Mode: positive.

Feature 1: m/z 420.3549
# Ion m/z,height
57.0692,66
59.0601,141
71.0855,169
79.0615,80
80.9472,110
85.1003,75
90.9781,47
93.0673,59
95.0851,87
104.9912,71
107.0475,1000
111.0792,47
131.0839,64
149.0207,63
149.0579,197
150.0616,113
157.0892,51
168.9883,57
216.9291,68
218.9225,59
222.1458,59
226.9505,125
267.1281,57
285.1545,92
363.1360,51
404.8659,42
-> Ion formula C27H47O3+; adduct and structure open. The selected precursor is its M+1 isotope peak. Elutes at 27.1 min.

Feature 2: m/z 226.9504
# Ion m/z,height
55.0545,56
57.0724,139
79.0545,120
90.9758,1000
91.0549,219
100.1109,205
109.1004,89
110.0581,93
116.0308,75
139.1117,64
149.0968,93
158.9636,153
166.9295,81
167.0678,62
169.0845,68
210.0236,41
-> Unknown. Elutes at 26.7 min.

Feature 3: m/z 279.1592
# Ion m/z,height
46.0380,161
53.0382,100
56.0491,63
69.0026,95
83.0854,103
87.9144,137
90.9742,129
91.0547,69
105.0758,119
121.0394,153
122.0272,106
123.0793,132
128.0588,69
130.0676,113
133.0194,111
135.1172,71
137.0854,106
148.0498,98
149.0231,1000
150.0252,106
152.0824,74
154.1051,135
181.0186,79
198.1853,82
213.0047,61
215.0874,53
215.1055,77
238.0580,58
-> Ion C16H23O4+, likely [M+H]+ of C16H22O4; structure open. Some main peaks are unassigned, so the spectrum may be mixed. Elutes at 27.0 min.

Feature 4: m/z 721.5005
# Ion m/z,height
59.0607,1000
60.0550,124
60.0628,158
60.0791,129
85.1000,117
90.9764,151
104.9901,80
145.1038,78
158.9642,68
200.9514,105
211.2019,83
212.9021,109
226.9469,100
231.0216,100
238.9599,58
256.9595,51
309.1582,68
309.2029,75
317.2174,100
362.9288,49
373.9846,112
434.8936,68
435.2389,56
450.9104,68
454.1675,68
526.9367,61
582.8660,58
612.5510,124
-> Small ions: 85.1000 C6H13+, 59.0607 C2H7N2+. Elutes at 26.1 min.

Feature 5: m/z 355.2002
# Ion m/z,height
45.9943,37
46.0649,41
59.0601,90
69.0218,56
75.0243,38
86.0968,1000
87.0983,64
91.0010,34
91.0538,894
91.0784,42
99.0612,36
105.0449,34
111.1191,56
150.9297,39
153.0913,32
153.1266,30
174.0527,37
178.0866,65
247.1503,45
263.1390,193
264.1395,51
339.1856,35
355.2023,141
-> Small ions: 91.0538 C7H7+, 86.0968 C5H12N+, 59.0601 C2H7N2+. Commonly read as 91.0538 (benzyl or tropylium), 86.0968 (leucine or isoleucine immonium), though other structures fit. Elutes at 26.4 min.

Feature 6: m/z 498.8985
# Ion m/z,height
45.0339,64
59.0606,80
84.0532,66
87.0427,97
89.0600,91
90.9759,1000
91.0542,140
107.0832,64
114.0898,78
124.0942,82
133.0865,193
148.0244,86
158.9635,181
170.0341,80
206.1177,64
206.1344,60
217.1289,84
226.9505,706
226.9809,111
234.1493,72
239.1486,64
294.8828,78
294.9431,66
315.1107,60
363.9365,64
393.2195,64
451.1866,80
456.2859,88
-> Reads as inorganic or metal-containing ion. A better scan would help confirm this. Elutes at 27.6 min.

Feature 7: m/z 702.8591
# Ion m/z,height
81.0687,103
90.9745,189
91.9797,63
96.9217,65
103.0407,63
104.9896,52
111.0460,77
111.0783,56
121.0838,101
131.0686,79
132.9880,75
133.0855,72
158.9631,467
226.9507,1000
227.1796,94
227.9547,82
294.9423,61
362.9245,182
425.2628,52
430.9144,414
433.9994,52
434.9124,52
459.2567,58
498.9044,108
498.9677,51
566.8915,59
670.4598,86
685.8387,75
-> Probably not a sample metabolite as such: salt cluster ion, C10H6O16F6Na9+. Elutes at 27.6 min.

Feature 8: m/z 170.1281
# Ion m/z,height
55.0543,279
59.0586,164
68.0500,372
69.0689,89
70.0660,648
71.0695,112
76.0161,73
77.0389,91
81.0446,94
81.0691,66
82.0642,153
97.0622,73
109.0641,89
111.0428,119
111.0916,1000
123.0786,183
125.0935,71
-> Ion C8H16N3O+, likely [M+H]+ of C8H15N3O; structure open. Elutes at 26.5 min.
Peak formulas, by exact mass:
- 123.0786 = C6H9N3+•
- 111.0916 = C6H11N2+ loss of C2H5NO
- 109.0641 = C7H9O+ loss of CH7N3
- 82.0642 = C5H8N+ loss of C3H8N2O
- 81.0691 = C6H9+ loss of C2H7N3O
- 81.0446 = C4H5N2+ loss of C4H11NO
- 77.0389 = C6H5+ loss of C2H11N3O
- 70.0660 = C4H8N+
- 69.0689 = C5H9+
- 68.0500 = C4H6N+
- 55.0543 = C4H7+

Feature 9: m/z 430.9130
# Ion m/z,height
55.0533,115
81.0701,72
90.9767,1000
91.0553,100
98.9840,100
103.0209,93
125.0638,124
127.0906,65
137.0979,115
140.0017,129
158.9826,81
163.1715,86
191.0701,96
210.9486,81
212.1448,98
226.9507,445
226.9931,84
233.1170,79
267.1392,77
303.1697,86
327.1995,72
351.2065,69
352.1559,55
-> Small ions: 91.0553 C7H7+, 81.0701 C6H9+, 55.0533 C4H7+. Elutes at 26.3 min.

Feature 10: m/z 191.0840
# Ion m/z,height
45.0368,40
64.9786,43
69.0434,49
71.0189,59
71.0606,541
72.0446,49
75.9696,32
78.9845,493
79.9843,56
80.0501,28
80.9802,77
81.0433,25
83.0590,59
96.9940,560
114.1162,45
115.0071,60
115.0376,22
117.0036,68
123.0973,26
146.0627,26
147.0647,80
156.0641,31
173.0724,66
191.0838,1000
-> Ion formula C7H15N2O2S+; adduct and structure open. This ion alone may not settle the call. Elutes at 27.7 min.
Peak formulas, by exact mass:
- 191.0838 = C7H15N2O2S+ precursor
- 146.0627 = C6H12NOS+ loss of CH3NO
- 80.9802 = C4HS+
- 80.0501 = C5H6N+
- 78.9845 = CH3O2S+
- 72.0446 = C3H6NO+
- 71.0606 = C3H7N2+

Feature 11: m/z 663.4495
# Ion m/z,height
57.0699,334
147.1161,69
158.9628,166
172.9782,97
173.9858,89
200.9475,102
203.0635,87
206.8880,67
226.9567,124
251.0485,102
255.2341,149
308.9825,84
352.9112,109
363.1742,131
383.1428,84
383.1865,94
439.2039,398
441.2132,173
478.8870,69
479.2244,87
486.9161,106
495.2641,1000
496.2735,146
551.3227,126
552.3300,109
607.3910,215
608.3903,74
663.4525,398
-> Ion C42H64O4P+, likely [M+H]+ of C42H63O4P; structure open. Class: Organic phosphoric acids and derivatives. Elutes at 26.5 min.
Ranked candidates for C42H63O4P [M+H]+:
- Tris(2,4-di-tert-butylphenyl)phosphate, CC(C)(C)c1ccc(OP(=O)(Oc2ccc(C(C)(C)C)cc2C(C)(C)C)Oc2ccc(C(C)(C)C)cc2C(C)(C)C)c(C(C)(C)C)c1, p=19%
- tris(2,3-ditert-butylphenyl) phosphate, CC(C)(C)c1cccc(OP(=O)(Oc2cccc(C(C)(C)C)c2C(C)(C)C)Oc2cccc(C(C)(C)C)c2C(C)(C)C)c1C(C)(C)C, p=10%
- tris(2,6-ditert-butylphenyl) phosphate, CC(C)(C)c1cccc(C(C)(C)C)c1OP(=O)(Oc1c(C(C)(C)C)cccc1C(C)(C)C)Oc1c(C(C)(C)C)cccc1C(C)(C)C, p=5%
- CC(C)(C)c1cc(OP(=O)(Oc2ccc(C(C)(C)C)cc2C(C)(C)C)Oc2ccc(C(C)(C)C)cc2C(C)(C)C)cc(C(C)(C)C)c1, p=4%
- tris(2,5-ditert-butylphenyl) phosphate, CC(C)(C)c1ccc(C(C)(C)C)c(OP(=O)(Oc2cc(C(C)(C)C)ccc2C(C)(C)C)Oc2cc(C(C)(C)C)ccc2C(C)(C)C)c1, p=4%
- other, p=58%
Peak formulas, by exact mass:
- 663.4525 = C42H64O4P+ precursor
- 607.3910 = C38H56O4P+ loss of C4H8
- 496.2735 = C30H41O4P+•
- 495.2641 = C30H40O4P+
- 439.2039 = C26H32O4P+
- 383.1428 = C22H24O4P+
- 147.1161 = C11H15+
- 57.0699 = C4H9+

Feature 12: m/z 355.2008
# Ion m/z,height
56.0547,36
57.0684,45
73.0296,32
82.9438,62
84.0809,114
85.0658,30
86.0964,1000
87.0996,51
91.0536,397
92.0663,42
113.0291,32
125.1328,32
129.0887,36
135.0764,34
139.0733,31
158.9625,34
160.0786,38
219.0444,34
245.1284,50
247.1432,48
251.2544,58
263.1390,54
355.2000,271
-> Small ions: 86.0964 C5H12N+, 84.0809 C5H10N+. Commonly read as 86.0964 (leucine or isoleucine immonium), though other structures fit. Tentative formulas, best first: C21H27N2O3+ (59% of fragment height). Elutes at 26.8 min.

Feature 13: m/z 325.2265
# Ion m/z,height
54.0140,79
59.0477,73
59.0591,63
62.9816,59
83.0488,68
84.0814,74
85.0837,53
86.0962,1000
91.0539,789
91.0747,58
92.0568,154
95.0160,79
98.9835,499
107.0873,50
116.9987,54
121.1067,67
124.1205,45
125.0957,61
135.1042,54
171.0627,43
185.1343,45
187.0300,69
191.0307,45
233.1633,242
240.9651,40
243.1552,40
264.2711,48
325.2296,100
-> Likely Denatonium, CC[N+](CC)(CC(=O)Nc1c(C)cccc1C)Cc1ccccc1 (C21H29N2O, [M]+). Class: Carboxylic acids and derivatives. Elutes at 27.1 min.
Ranked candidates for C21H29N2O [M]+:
- Denatonium, CC[N+](CC)(CC(=O)Nc1c(C)cccc1C)Cc1ccccc1, p=86%
- other, p=14%
Peak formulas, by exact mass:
- 325.2296 = C21H29N2O+ precursor
- 233.1633 = C14H21N2O+ loss of C7H8
- 125.0957 = C8H13O+
- 91.0539 = C7H7+ benzyl/tropylium
- 86.0962 = C5H12N+
- 84.0814 = C5H10N+
- 83.0488 = C5H7O+
- 59.0591 = C2H7N2+

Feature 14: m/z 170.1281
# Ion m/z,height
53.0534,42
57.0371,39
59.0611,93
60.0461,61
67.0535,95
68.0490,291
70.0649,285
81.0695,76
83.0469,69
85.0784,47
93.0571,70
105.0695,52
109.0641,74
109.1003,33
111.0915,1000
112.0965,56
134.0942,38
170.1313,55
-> Ion C8H16N3O+, likely [M+H]+ of C8H15N3O; structure open. Elutes at 27.5 min.
Peak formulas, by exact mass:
- 111.0915 = C6H11N2+ loss of C2H5NO
- 109.0641 = C7H9O+ loss of CH7N3
- 81.0695 = C6H9+ loss of C2H7N3O
- 70.0649 = C4H8N+
- 68.0490 = C4H6N+
- 67.0535 = C5H7+
- 59.0611 = C2H7N2+

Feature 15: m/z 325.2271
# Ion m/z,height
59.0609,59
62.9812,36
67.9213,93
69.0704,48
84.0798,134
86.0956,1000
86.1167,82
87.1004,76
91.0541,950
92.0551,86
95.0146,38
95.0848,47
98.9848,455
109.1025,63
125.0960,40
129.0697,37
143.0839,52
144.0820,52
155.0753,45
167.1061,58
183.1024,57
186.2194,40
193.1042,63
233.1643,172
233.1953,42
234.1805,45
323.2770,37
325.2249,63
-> Likely Denatonium, CC[N+](CC)(CC(=O)Nc1c(C)cccc1C)Cc1ccccc1 (C21H29N2O, [M]+). Class: Carboxylic acids and derivatives. Elutes at 27.5 min.
Ranked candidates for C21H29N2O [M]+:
- Denatonium, CC[N+](CC)(CC(=O)Nc1c(C)cccc1C)Cc1ccccc1, p=86%
- other, p=14%
Peak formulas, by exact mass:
- 325.2249 = C21H29N2O+ precursor
- 233.1643 = C14H21N2O+ loss of C7H8
- 95.0848 = C7H11+
- 91.0541 = C7H7+ benzyl/tropylium
- 86.0956 = C5H12N+
- 84.0798 = C5H10N+
- 69.0704 = C5H9+
- 59.0609 = C2H7N2+

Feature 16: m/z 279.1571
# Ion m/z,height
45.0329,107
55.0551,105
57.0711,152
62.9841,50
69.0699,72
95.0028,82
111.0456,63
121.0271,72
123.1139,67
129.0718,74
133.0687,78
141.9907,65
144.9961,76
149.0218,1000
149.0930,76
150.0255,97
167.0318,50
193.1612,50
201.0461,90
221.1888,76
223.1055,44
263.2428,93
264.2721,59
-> Ion formula C16H23O4+; adduct and structure open. Some main peaks are unassigned, so the spectrum may be mixed. Elutes at 27.4 min.

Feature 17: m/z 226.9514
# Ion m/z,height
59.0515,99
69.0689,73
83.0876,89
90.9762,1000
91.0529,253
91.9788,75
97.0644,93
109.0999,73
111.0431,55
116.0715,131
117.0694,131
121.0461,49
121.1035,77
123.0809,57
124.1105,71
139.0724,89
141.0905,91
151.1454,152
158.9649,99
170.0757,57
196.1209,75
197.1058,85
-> No annotation. Elutes at 27.2 min.

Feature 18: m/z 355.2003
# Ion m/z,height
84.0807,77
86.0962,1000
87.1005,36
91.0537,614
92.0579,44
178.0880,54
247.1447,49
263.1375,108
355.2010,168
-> Best ion formula, uncertain: C21H27N2O3+. The call may need more than this one scan. Elutes at 27.6 min.
Peak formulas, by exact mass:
- 355.2010 = C21H27N2O3+ precursor
- 263.1375 = C14H19N2O3+ loss of C7H8
- 247.1447 = C14H19N2O2+
- 91.0537 = C7H7+
- 86.0962 = C5H12N+
- 84.0807 = C5H10N+

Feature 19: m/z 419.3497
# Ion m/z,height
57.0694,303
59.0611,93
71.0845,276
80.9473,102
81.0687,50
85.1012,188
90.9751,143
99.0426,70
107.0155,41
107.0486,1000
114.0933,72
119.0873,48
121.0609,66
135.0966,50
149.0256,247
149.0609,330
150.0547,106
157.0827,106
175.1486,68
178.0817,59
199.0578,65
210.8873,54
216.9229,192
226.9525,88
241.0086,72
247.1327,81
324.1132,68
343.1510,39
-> Small ions: 85.1012 C6H13+, 71.0845 C5H11+, 59.0611 C2H7N2+, 57.0694 C4H9+. Elutes at 27.1 min.

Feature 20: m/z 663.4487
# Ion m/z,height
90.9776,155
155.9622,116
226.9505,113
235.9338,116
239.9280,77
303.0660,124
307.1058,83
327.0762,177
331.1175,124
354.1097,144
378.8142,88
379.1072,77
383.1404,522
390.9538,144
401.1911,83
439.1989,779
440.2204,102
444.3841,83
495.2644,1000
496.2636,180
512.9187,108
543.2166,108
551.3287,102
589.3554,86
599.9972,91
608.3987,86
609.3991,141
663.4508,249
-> Ion C42H64O4P+, likely [M+H]+ of C42H63O4P; structure open. Elutes at 27.1 min.

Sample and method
Species: Nepenthes x ventrata
Instrument: Bruker Daltonics maXis series
Material: pitcher tissue
Extract: non-polar (MTBE)
Time: 72 h
Method: diluted 1:10 injection, positive mode
Treatment: untreated (no prey)
Title: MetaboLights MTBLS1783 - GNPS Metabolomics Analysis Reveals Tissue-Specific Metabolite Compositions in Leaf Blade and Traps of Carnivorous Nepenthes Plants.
